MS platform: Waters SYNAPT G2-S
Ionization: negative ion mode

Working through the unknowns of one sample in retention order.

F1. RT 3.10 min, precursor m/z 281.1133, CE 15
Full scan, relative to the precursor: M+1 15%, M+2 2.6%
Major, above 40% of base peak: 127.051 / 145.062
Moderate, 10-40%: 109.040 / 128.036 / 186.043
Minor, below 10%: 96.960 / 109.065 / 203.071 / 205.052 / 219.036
Ion C13H17N2O5-, likely [M-H]- of C13H18N2O5; structure open. A better scan would help confirm this.
Fragment ions: 109.040 = C5H5N2O- | 109.065 = C7H9O- | 127.051 = C5H7N2O2- | 128.036 = C5H6NO3- | 145.062 = C5H9N2O3- | 203.071 = C12H11O3- | 205.052 = C11H9O4-
Candidates for C13H18N2O5 [M-H]-, with the chance of each: 0.45 COc1cc(CNC(CCC(N)=O)C(=O)O)ccc1O | 0.11 NC(=O)CCC(NCCc1ccc(O)c(O)c1)C(=O)O | 0.04 NC(CCC(=O)NCCc1ccc(O)c(O)c1)C(=O)O | 0.40 not listed

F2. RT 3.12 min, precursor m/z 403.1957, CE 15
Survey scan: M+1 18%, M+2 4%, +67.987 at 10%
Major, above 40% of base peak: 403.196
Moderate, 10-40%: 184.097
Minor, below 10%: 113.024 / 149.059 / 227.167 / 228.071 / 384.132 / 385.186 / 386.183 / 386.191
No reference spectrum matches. No formula scored well. Precursor loses H2O to 385.186.

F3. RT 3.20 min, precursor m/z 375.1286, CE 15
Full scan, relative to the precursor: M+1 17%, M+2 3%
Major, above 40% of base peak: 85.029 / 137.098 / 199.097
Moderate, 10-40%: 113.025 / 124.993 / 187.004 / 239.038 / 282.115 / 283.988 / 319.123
Ion formula probably C16H23O10-. Some main peaks are unassigned, so the spectrum may be mixed.

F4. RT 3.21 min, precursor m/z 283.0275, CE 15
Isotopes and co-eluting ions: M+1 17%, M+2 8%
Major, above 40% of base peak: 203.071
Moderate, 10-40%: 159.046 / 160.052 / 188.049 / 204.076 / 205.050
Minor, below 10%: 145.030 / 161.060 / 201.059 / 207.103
Ion formula probably C12H11O6S-. A better scan would help confirm this.
Fragment ions: 145.030 = C9H5O2- | 159.046 = C10H7O2- | 161.060 = C10H9O2- | 203.071 = C12H11O3- | 205.050 = C11H9O4-

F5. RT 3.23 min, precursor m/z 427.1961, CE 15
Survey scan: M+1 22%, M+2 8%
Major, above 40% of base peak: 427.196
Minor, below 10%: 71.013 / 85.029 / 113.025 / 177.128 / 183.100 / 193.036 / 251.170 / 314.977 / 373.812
Ion formula probably C21H31O9-.

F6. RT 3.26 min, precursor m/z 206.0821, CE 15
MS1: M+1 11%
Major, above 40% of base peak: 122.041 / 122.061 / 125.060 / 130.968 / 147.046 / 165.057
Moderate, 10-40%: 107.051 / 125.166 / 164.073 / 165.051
Ion C11H12NO3-, likely [M-H]- of C11H13NO3; structure open.

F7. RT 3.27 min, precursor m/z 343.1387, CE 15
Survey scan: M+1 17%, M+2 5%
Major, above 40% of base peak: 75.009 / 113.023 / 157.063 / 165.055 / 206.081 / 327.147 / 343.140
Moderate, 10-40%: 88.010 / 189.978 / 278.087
Ion formula probably C16H23O8-. Some main peaks are unassigned, so the spectrum may be mixed.

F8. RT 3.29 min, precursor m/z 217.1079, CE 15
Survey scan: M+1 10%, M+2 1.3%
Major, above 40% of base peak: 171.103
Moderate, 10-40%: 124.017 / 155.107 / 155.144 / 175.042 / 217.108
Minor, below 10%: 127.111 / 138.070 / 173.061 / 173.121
Ion formula probably C10H17O5-.
Fragment ions: 155.107 = C9H15O2- | 171.103 = C9H15O3- | 217.108 = C10H17O5- precursor

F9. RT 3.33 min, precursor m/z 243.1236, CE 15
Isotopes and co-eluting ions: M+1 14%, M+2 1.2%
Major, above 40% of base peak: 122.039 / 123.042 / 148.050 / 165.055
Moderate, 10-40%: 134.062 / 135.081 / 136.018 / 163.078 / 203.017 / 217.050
Ion formula probably C12H19O5-. Some main peaks are unassigned, so the spectrum may be mixed.

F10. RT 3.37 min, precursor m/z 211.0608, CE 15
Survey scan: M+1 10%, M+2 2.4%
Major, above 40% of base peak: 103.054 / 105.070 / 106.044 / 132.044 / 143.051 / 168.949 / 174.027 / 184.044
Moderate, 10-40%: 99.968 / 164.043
Ion formula probably C10H11O5-. Some main peaks are unassigned, so the spectrum may be mixed.

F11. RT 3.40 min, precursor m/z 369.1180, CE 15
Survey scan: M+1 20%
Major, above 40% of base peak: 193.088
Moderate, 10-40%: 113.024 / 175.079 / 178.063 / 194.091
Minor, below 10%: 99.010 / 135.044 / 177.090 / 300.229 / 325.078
Ion formula probably C17H21O9-.
Fragment ions: 99.010 = C4H3O3- | 113.024 = C5H5O3- | 135.044 = C8H7O2- | 193.088 = C11H13O3-

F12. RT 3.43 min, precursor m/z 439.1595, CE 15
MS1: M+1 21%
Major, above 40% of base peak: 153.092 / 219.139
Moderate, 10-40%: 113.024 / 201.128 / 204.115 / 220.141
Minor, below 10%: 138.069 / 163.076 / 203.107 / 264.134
Ion C21H27O10-, likely [M-H]- of C21H28O10; structure open.
Fragment ions: 113.024 = C5H5O3- | 153.092 = C9H13O2- | 163.076 = C10H11O2- | 201.128 = C14H17O- | 203.107 = C13H15O2- | 219.139 = C14H19O2-
Candidates for C21H28O10 [M-H]-, with the chance of each: 0.15 CC(C=CC1(O)C(C)=CC(=O)CC1(C)C)=CC(=O)OC1OC(C(=O)O)C(O)C(O)C1O (in silico) | 0.85 not listed

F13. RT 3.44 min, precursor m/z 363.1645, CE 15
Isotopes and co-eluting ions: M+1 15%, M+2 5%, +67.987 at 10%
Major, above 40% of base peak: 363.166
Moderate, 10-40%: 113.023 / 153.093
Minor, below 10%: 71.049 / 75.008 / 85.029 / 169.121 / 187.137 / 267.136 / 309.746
Composition C16H27O9-; not identified further. A better scan would help confirm this.

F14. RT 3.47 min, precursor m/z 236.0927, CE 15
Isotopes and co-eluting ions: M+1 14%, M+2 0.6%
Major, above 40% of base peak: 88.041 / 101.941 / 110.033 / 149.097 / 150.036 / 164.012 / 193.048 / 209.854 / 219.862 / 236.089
Composition C12H14NO4-; not identified further. A better scan would help confirm this. Some main peaks are unassigned, so the spectrum may be mixed.

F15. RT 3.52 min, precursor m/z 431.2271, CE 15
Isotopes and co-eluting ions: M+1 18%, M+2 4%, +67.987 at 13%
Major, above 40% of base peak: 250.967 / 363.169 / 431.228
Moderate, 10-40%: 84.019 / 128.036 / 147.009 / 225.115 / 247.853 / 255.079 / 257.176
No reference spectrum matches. No formula scored well.

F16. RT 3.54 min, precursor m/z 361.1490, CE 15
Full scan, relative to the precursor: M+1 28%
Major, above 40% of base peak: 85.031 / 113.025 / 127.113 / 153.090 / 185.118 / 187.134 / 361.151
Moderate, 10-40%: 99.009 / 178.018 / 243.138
Ion C16H25O9-, likely [M-H]- of C16H26O9; structure open. A better scan would help confirm this.
Fragment ions: 85.031 = C4H5O2- | 99.009 = C4H3O3- | 113.025 = C5H5O3- | 127.113 = C8H15O- | 185.118 = C10H17O3- | 187.134 = C10H19O3- | 361.151 = C16H25O9- precursor

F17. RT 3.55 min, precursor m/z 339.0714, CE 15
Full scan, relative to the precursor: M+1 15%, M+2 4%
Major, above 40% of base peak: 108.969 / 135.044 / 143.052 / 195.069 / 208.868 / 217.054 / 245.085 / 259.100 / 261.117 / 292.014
Ion formula probably C15H15O9-. A better scan would help confirm this. Some main peaks are unassigned, so the spectrum may be mixed.

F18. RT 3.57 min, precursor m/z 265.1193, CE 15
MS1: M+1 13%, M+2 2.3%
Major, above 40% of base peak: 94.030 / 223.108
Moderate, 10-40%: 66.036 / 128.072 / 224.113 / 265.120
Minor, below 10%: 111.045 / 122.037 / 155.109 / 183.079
Ion C13H17N2O4-, likely [M-H]- of C13H18N2O4; structure open.
Fragment ions: 66.036 = C4H4N- | 94.030 = C5H4NO- | 128.072 = C6H10NO2- | 223.108 = C11H15N2O3- | 265.120 = C13H17N2O4- precursor
Candidates for C13H18N2O4 [M-H]-, with the chance of each: 0.19 CC(=O)NC(CCCCn1cccc1C=O)C(=O)O (in silico) | 0.03 CC(=O)NC(CCCCn1ccccc1=O)C(=O)O (in silico) | 0.78 not listed

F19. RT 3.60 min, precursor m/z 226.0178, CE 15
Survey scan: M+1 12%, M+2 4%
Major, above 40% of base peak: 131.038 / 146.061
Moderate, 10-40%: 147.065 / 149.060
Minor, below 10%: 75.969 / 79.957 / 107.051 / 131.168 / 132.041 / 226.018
Ion C9H8NO4S-, likely [M-H]- of C9H9NO4S; structure open.
Fragment ions: 146.061 = C9H8NO- | 226.018 = C9H8NO4S- precursor
Candidates for C9H9NO4S [M-H]-, with the chance of each: 0.08 Cn1ccc2cc(OS(=O)(=O)O)ccc21 (in silico) | 0.04 Cn1cc(OS(=O)(=O)O)c2ccccc21 (in silico) | 0.88 not listed

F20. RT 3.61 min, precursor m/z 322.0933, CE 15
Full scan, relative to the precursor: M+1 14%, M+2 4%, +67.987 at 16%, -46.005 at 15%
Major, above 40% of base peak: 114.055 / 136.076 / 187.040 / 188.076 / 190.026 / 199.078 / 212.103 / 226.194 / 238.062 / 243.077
Composition C15H16NO7-; not identified further. A better scan would help confirm this.

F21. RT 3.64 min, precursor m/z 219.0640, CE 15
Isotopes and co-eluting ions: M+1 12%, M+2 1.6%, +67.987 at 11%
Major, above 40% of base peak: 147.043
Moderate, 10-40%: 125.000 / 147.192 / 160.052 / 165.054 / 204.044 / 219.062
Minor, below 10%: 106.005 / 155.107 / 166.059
Ion C10H12NaO4-, likely [M+Na-2H]- of C10H14O4; structure open. Another ion of the same compound would help confirm this.
Fragment ions: 147.043 = C7H8NaO2- | 165.054 = C7H10NaO3- | 219.062 = C10H12NaO4- precursor

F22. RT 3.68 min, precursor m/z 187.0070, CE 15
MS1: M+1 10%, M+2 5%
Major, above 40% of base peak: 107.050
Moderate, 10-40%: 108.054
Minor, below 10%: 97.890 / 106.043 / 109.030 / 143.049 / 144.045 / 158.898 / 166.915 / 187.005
[M-H]- of C7H8O4S; best candidate, uncertain: p-Cresol sulfate, Cc1ccc(OS(=O)(=O)O)cc1. A better scan would help confirm this.
Fragment ions: 107.050 = C7H7O-
Candidates for C7H8O4S [M-H]-, with the chance of each: 0.57 p-Cresol sulfate, Cc1ccc(OS(=O)(=O)O)cc1 | 0.07 o-cresol sulfate, Cc1ccccc1OS(=O)(=O)O | 0.03 (3-methylphenyl) hydrogen sulfate, Cc1cccc(OS(=O)(=O)O)c1 | 0.33 not listed

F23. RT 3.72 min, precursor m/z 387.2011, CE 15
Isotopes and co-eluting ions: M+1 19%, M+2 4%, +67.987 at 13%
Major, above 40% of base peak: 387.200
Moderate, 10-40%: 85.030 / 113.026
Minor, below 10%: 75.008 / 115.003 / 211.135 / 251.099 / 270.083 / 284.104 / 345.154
Ion formula probably C19H31O8-.

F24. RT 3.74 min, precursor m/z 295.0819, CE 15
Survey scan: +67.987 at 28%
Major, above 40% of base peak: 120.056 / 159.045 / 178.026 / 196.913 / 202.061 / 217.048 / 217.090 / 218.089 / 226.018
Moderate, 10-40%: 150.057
Ion formula probably C14H15O7-. Another ion of the same compound would help confirm this. Some main peaks are unassigned, so the spectrum may be mixed.

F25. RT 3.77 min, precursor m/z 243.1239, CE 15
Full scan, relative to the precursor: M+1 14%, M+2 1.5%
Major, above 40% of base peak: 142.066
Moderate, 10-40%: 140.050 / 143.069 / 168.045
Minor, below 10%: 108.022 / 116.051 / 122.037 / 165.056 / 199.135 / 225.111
Composition C12H19O5-; not identified further. A better scan would help confirm this. Some main peaks are unassigned, so the spectrum may be mixed.

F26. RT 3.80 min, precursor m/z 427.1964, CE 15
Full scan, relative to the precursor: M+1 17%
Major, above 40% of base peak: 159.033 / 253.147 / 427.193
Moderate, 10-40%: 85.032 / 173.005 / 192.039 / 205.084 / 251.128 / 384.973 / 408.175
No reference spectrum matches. No formula scored well.

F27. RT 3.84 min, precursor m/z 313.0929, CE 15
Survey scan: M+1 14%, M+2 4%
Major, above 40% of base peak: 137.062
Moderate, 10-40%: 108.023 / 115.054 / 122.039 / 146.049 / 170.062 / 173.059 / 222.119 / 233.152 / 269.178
Ion formula probably C14H17O8-.

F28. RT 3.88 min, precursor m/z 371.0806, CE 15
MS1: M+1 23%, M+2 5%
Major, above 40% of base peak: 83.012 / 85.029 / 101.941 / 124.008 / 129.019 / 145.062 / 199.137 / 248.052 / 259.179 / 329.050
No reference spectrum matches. Ranked ion formulas (unconfirmed): C17H15N4O4S-, score 0.13.

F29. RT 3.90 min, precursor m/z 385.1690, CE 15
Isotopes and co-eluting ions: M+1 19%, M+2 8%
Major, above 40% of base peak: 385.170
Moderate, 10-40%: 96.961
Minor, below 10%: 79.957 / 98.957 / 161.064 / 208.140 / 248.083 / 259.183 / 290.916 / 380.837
Ion formula probably C19H29O6S-. Likely class: Steroids and steroid derivatives. A better scan would help confirm this.
Fragment ions: 96.961 = HO4S- | 385.170 = C19H29O6S- precursor
Candidates for C19H30O6S [M-H]-, with the chance of each: 0.08 CC12CCC(OS(=O)(=O)O)CC1=CCC1C2CCC2(C)C(O)C(O)CC12 | 0.07 11-beta-Hydroxyandrosterone-3-sulfate, CC12CC(O)C3C(CCC4CC(OS(=O)(=O)O)CCC43C)C1CCC2=O | 0.85 not listed

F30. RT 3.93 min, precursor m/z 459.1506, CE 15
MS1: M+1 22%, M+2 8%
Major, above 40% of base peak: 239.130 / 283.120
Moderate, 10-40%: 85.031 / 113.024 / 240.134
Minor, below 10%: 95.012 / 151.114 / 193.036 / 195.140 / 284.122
Ion formula probably C20H27O12-. A better scan would help confirm this.
Fragment ions: 85.031 = C4H5O2- | 113.024 = C5H5O3- | 151.114 = C10H15O- | 193.036 = C6H9O7- | 195.140 = C12H19O2- | 239.130 = C13H19O4- | 283.120 = C14H19O6-

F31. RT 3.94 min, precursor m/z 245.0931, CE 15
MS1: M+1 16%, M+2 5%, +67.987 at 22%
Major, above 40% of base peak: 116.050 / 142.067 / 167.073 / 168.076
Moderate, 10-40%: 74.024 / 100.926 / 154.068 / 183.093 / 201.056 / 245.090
Ion C13H13N2O3-, likely [M-H]- of C13H14N2O3; structure open.
Fragment ions: 74.024 = C2H4NO2- | 116.050 = C8H6N- | 142.067 = C10H8N- | 167.073 = C9H11O3- | 183.093 = C12H11N2- | 201.056 = C12H9O3-

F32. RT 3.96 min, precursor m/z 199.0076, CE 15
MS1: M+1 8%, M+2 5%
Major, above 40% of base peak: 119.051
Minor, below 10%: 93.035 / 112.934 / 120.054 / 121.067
Ion C8H7O4S-, likely [M-H]- of C8H8O4S; structure open.
Fragment ions: 119.051 = C8H7O-
Candidates for C8H8O4S [M-H]-, with the chance of each: 0.21 4-vinylphenol sulfate, C=Cc1ccc(OS(=O)(=O)O)cc1 | 0.79 not listed

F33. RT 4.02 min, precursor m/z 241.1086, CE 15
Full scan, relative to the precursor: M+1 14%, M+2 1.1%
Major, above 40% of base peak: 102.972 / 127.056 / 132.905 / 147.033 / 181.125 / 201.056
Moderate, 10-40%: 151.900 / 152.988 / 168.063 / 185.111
Ion formula probably C12H17O5-. A better scan would help confirm this. Some main peaks are unassigned, so the spectrum may be mixed.

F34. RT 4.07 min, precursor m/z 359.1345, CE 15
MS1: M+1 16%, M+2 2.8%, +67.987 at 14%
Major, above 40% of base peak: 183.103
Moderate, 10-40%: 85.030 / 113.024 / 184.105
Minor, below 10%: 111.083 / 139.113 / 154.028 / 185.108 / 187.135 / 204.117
Ion formula probably C16H23O9-. A better scan would help confirm this.
Fragment ions: 85.030 = C4H5O2- | 113.024 = C5H5O3- | 183.103 = C10H15O3- | 187.135 = C10H19O3-
